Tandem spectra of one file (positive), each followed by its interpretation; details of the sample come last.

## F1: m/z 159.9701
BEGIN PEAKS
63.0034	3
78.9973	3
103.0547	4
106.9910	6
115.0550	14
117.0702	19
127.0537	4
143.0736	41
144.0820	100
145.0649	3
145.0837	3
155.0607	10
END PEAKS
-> No confident match or formula. Observed at 2.6 min.

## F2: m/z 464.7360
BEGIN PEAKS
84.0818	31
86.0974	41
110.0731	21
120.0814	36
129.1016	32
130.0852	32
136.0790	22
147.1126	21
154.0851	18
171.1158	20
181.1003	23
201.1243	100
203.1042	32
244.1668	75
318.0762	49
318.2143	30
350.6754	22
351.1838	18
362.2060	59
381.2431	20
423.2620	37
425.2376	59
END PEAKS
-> Low-mass fragments fit 147.1126 C6H15N2O2+, 120.0814 C8H10N+, 86.0974 C5H12N+, 84.0818 C5H10N+. Often a marker: 120.0814 (phenylalanine immonium), 86.0974 (leucine or isoleucine immonium), 84.0818 (lysine or pipecolate immonium); isomers are possible. Observed at 3.0 min.

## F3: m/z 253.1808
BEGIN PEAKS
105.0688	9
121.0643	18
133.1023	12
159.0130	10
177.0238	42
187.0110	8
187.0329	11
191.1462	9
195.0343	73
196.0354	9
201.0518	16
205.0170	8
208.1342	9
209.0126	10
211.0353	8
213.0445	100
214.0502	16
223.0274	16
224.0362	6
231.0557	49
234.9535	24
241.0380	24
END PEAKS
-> Tentative composition C15H25O3+. Much of the strong signal is not assigned to this ion. Observed at 3.4 min.

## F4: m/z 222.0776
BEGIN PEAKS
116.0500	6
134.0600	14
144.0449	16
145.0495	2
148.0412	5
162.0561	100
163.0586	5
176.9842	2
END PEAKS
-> Likely formula C11H11NO4 ([M+H]+, ion C11H12NO4+). This scan alone may not settle the call. Observed at 3.5 min.
Structure candidates for C11H11NO4 [M+H]+, most likely first: Methyl 5-hydroxyoxindole-3-acetate, COC(=O)CC1C(=O)Nc2ccc(O)cc21: 10%; 3,5-dihydroxy-3-(2-oxopropyl)-1H-indol-2-one, CC(=O)CC1(O)C(=O)Nc2ccc(O)cc21: 4%; none of these: 86%

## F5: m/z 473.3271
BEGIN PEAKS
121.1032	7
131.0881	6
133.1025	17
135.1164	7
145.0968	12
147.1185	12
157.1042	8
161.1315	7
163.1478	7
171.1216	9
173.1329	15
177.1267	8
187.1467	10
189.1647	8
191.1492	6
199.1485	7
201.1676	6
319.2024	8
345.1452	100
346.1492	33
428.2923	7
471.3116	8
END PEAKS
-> Tentative composition C29H45O5+. Much of the strong signal is not assigned to this ion. Observed at 4.6 min.

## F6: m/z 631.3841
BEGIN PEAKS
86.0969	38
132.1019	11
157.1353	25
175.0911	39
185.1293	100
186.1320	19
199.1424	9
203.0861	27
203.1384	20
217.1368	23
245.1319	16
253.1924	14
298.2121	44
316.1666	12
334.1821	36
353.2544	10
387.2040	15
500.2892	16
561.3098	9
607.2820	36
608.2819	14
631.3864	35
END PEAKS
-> Low-mass fragments fit 157.1353 C8H17N2O+, 86.0969 C5H12N+. Often a marker: 86.0969 (leucine or isoleucine immonium); isomers are possible. Observed at 4.6 min.

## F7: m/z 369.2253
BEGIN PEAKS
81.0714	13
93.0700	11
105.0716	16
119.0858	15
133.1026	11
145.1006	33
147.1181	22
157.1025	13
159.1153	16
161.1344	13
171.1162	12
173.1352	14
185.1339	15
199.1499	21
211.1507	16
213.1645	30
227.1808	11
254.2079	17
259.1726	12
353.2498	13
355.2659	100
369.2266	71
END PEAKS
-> Low-mass fragments fit 161.1344 C12H17+, 147.1181 C11H15+, 119.0858 C9H11+, 105.0716 C8H9+, 81.0714 C6H9+. Observed at 4.8 min.

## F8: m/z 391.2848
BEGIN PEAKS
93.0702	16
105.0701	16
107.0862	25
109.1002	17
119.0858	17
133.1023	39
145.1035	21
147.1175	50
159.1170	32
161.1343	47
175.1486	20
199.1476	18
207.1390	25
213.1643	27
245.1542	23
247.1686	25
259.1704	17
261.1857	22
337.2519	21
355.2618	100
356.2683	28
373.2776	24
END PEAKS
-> Likely formula C24H38O4 ([M+H]+, ion C24H39O4+). Class: Steroids and steroid derivatives. Observed at 4.9 min.
Structure candidates, most likely first: CC(CCC(=O)O)C1CCC2C3CC(=O)C4CC(O)CCC4(C)C3CCC12C as [M+H]+: 16%; 3beta,7beta-Dihydroxychol-5-en-24-oic Acid, CC(CCC(=O)O)C1CCC2C3C(O)C=C4CC(O)CCC4(C)C3CCC12C as [M+H]+: 6%; Muricholic acid, CC(CCC(=O)O)C1CCC2C3C(O)C(O)C4CC(O)CCC4(C)C3CCC12C as [M+H-H2O]+: 4%; 12alpha-hydroxy-3-oxo-5beta-cholan-24-oate, CC(CCC(=O)O)C1CCC2C3CCC4CC(=O)CCC4(C)C3CC(O)C12C as [M+H]+: 4%; none of these: 70%

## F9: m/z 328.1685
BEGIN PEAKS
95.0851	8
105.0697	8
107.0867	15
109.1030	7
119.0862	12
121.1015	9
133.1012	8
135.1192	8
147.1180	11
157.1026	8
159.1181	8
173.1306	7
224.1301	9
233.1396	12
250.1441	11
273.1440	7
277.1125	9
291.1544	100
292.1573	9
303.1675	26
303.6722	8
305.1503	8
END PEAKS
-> Low-mass fragments fit 159.1181 C12H15+, 147.1180 C11H15+, 121.1015 C9H13+, 119.0862 C9H11+, 107.0867 C8H11+. Observed at 5.2 min.

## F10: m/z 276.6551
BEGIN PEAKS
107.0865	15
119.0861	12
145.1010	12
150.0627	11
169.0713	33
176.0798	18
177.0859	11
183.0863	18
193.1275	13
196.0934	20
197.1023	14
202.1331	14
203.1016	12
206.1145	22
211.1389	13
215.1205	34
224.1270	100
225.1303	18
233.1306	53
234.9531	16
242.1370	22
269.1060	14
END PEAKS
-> No annotation. Observed at 5.9 min.

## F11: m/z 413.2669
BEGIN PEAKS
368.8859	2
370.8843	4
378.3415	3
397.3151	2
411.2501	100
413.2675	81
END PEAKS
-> Composition C24H38NaO4+; not identified further. This scan alone may not settle the call. Observed at 6.0 min.

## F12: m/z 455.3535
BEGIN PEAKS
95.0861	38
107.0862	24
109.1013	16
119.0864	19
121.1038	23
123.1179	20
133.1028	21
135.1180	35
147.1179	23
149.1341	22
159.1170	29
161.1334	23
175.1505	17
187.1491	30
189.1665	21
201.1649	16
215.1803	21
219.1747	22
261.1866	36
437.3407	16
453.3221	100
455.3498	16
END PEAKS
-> Fragment formulas: 261.1866 C17H25O2+, 95.0861 C7H11+. Composition C30H47O3+; not identified further. Class: Prenol lipids. Observed at 7.1 min.

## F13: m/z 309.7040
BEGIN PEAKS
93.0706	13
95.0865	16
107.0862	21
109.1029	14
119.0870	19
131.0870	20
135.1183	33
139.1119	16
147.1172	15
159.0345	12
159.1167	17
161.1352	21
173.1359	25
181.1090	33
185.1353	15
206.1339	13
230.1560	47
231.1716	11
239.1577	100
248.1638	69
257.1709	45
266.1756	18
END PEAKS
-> Low-mass fragments fit 109.1029 C8H13+, 107.0862 C8H11+, 95.0865 C7H11+, 93.0706 C7H9+. Observed at 7.7 min.

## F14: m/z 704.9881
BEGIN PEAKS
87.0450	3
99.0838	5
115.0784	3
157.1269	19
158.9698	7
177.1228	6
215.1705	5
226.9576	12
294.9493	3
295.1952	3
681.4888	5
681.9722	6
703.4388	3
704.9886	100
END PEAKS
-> Ranked ion formulas (unconfirmed): C18H21BrF3N2O19+ (60% of fragment height). If right, neutral C18H20BrF3N2O19, [M+H]+. Low-mass fragments fit 87.0450 C4H7O2+. Observed at 10.2 min.

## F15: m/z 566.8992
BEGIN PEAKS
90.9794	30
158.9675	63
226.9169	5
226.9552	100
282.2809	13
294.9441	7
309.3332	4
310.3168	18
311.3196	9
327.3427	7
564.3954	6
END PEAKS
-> Likely inorganic or metal-containing ion. Observed at 10.9 min.

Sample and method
Organism: Mus musculus
MS platform: maXis
Preparation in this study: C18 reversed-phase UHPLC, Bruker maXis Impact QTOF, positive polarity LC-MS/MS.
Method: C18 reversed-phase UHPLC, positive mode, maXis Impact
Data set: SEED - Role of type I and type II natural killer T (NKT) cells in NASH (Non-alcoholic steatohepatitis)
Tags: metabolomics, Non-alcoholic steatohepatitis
